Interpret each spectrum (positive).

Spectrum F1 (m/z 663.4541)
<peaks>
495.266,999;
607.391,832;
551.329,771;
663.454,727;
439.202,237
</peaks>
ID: Ion formula C42H64O4P+; adduct and structure open. This scan alone may not settle the call. Observed at 67.7 min.

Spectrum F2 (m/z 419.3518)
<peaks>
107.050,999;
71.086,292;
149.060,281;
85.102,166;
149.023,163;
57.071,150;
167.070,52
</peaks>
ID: C27H47O3+; most likely C27H46O3 as [M+H]+. No structure assigned. Class: Fatty Acyls. Observed at 72.9 min.
Possible structures for C27H46O3 [M+H]+ (probability): 0.29 octadecyl 3-(4-hydroxyphenyl)propanoate, CCCCCCCCCCCCCCCCCCOC(=O)CCc1ccc(O)cc1 | 0.71 not listed

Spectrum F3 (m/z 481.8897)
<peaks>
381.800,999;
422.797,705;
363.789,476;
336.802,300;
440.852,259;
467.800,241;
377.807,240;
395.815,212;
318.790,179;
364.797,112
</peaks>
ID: Likely inorganic or metal-containing ion. Observed at 73.8 min.

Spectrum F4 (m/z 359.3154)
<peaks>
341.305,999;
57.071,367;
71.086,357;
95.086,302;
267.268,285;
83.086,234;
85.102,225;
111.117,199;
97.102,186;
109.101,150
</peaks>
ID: Mass differences fit H2O to 341.305. Likely the lipid MG 18:0 (C21H42O4, [M+H]+). Observed at 73.2 min.

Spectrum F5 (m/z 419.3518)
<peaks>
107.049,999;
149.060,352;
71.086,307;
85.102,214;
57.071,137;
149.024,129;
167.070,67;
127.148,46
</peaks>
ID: C27H47O3+; most likely C27H46O3 as [M+H]+. No structure assigned. Class: Fatty Acyls. Observed at 69.6 min.
Possible structures for C27H46O3 [M+H]+ (probability): 0.29 octadecyl 3-(4-hydroxyphenyl)propanoate, CCCCCCCCCCCCCCCCCCOC(=O)CCc1ccc(O)cc1 | 0.71 not listed

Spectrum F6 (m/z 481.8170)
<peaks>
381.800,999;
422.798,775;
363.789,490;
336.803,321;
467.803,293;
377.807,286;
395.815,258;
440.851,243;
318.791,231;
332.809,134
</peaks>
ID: Likely inorganic or metal-containing ion. Observed at 74.3 min.

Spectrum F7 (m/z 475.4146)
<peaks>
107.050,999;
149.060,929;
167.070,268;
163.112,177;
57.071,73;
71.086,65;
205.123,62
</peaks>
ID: Likely octadecyl 3-(3-tert-butyl-4-hydroxyphenyl)propanoate, CCCCCCCCCCCCCCCCCCOC(=O)CCc1ccc(O)c(C(C)(C)C)c1 or a close isomer (C31H54O3, [M+H]+). Class: Fatty Acyls. Observed at 69.0 min.
Possible structures for C31H54O3 [M+H]+ (probability): 0.71 octadecyl 3-(3-tert-butyl-4-hydroxyphenyl)propanoate, CCCCCCCCCCCCCCCCCCOC(=O)CCc1ccc(O)c(C(C)(C)C)c1 | 0.04 tetradecyl 3-(3,5-ditert-butyl-4-hydroxyphenyl)propanoate, CCCCCCCCCCCCCCOC(=O)CCc1cc(C(C)(C)C)c(O)c(C(C)(C)C)c1 | 0.25 not listed

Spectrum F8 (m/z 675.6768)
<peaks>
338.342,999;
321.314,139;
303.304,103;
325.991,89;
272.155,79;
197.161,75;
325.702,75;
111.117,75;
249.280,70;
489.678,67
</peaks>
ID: Ion formula probably C44H87N2O2+. Observed at 72.0 min.

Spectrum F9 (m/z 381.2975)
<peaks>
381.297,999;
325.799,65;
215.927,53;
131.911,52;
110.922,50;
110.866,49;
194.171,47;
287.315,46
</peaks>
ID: Ion formula C21H42NaO4+; adduct and structure open. This ion alone may not settle the call. Observed at 71.5 min.

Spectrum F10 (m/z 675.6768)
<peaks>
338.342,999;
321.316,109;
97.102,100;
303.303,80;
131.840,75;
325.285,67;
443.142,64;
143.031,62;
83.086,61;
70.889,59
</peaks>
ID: Possibly a dimer of the ion at 338.342. Low-mass fragments fit 97.102 C7H13+, 83.086 C6H11+. Observed at 69.4 min.

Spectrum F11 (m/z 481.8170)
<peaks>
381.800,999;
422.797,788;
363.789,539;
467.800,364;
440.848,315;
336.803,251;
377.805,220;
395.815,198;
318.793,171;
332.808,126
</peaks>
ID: Likely inorganic or metal-containing ion. Observed at 68.4 min.

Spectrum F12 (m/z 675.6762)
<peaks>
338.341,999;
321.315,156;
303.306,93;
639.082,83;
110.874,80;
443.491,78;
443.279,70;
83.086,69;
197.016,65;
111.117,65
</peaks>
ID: Possibly a dimer of the ion at 338.341. Low-mass fragments fit 111.117 C8H15+, 83.086 C6H11+. Observed at 67.5 min.

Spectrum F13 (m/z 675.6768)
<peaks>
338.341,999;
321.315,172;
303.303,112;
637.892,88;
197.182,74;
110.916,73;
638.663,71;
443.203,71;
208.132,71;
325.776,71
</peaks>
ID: Ion formula probably C44H87N2O2+. Observed at 71.0 min.

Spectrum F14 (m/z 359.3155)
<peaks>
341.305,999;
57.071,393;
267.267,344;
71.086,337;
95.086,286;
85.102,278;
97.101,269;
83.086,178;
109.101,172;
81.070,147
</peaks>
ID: Likely the lipid MG 18:0 (C21H42O4, [M+H]+). Observed at 69.3 min.

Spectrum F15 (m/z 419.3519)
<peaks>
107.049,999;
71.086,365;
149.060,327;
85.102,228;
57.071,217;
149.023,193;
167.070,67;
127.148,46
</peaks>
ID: C27H47O3+; most likely C27H46O3 as [M+H]+. No structure assigned. Observed at 67.8 min.
Possible structures for C27H46O3 [M+H]+ (probability): 0.29 octadecyl 3-(4-hydroxyphenyl)propanoate, CCCCCCCCCCCCCCCCCCOC(=O)CCc1ccc(O)cc1 | 0.71 not listed

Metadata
Source: Natronolimnobius baerhuensis
Acquired on: Q Exactive
Study design: Intact polar lipids of haloarchaea isolated from hypersaline lakes were profiled by LC-MS/MS. Each species or strain was run once, so the design compares organisms without replicates.
Strain: JCM 12253
Material: archaeal cells, intact polar lipids
Dataset: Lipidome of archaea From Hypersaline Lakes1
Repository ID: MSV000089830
